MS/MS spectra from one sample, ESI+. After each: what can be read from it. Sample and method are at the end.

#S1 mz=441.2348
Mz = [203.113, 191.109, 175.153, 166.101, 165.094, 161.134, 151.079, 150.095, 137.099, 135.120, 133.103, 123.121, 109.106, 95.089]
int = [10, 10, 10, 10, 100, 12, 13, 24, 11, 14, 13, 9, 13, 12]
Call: By mass alone: 161.134 C12H17+, 133.103 C10H13+. RT 7.0 min.

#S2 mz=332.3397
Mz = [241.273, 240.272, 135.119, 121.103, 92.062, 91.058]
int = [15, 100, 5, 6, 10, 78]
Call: By mass alone: 121.103 C9H13+. RT 7.1 min.

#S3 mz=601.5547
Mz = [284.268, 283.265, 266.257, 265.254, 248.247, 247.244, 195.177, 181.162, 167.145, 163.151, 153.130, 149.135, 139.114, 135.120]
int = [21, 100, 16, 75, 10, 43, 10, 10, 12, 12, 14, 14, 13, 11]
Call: Ranked ion formulas (unconfirmed): C40H73O3+, score 0.26. By mass alone: 167.145 C11H19O+. RT 7.3 min.

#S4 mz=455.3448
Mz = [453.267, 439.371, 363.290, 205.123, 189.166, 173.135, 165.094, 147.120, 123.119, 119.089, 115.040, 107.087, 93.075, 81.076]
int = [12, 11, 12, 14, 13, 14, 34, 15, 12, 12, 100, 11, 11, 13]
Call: By mass alone: 123.119 C9H15+, 115.040 C5H7O3+, 107.087 C8H11+. RT 7.4 min.

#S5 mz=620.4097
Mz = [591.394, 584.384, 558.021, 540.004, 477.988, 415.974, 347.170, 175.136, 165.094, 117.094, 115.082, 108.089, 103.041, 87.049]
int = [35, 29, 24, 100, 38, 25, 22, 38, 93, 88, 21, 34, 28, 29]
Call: No confident match or formula. RT 7.5 min.

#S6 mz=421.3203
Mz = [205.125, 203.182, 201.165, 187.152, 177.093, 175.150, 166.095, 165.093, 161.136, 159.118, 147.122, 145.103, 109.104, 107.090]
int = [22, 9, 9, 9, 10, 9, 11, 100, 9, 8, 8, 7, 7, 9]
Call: By mass alone: 159.118 C12H15+, 145.103 C11H13+. RT 7.7 min.

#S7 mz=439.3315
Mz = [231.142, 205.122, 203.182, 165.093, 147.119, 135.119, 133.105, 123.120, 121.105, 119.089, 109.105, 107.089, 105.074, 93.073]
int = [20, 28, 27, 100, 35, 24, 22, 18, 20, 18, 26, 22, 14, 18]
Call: No confident match or formula. RT 7.7 min.

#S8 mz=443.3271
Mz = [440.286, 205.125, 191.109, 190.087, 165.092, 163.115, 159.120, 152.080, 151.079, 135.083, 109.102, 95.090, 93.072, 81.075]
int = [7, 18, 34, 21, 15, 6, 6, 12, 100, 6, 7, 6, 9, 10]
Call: By mass alone: 109.102 C8H13+. RT 7.9 min.

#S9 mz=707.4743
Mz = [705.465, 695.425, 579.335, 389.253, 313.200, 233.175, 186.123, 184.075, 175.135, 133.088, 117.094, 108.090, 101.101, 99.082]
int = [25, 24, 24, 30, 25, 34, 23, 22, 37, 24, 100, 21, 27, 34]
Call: By mass alone: 99.082 C6H11O+. RT 8.2 min.

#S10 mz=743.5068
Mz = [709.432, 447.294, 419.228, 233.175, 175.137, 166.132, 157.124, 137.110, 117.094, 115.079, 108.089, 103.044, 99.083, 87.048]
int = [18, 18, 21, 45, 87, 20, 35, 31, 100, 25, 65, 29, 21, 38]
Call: By mass alone: 157.124 C9H17O2+, 137.110 C8H13N2+. RT 8.5 min.

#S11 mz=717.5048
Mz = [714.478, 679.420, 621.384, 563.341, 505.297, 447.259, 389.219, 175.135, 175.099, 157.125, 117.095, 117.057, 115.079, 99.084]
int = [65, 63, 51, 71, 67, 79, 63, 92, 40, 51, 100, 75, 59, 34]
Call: By mass alone: 157.125 C9H17O2+. RT 8.8 min.

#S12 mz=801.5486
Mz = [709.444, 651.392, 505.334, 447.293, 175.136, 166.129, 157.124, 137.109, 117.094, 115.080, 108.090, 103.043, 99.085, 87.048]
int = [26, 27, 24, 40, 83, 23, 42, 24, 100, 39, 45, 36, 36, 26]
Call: By mass alone: 137.109 C8H13N2+. RT 8.9 min.

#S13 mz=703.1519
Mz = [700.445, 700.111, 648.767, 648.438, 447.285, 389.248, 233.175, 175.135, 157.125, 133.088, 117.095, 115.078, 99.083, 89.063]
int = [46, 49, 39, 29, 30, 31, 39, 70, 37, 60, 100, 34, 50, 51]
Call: Reads as siloxane background ion. This scan alone may not settle the call. RT 9.5 min.

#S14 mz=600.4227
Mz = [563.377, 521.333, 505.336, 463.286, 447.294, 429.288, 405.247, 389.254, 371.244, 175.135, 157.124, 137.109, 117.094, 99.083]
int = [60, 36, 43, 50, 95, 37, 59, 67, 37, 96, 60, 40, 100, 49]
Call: By mass alone: 157.124 C9H17O2+, 137.109 C8H13N2+. RT 9.8 min.

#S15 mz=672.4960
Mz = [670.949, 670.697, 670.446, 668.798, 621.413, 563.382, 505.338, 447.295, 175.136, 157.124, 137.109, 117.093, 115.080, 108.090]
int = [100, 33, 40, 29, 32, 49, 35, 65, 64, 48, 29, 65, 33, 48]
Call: By mass alone: 157.124 C9H17O2+, 137.109 C8H13N2+. RT 11.2 min.

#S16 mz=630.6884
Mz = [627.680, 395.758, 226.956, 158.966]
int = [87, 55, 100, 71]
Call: Reads as inorganic or metal-containing ion. This scan alone may not settle the call. RT 11.5 min.

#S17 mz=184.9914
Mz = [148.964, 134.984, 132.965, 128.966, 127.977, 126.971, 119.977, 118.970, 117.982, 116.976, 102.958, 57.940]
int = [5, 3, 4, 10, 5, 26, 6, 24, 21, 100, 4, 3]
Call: Reads as inorganic or metal-containing ion. RT 12.3 min.

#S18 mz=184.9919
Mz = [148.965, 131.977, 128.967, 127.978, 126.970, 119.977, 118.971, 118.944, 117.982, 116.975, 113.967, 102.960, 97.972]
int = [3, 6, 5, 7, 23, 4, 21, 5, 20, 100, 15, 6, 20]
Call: Reads as inorganic or metal-containing ion. RT 12.4 min.

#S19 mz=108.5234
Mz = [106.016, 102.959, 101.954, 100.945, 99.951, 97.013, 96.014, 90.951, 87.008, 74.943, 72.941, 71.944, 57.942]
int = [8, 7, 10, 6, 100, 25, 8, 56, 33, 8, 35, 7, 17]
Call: Reads as inorganic or metal-containing ion. RT 12.4 min.

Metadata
Organism: Mus musculus
Acquired on: impact
Time: day 7 post-infection
Method: LC-MS C18 positive ESI, maXis Impact
Extract: 50% methanol
Infection phase: post
Treatment: uninfected control
Health: healthy
Latitude and longitude as deposited: 32.84 N, 117.26 W
Material: feces
Accession: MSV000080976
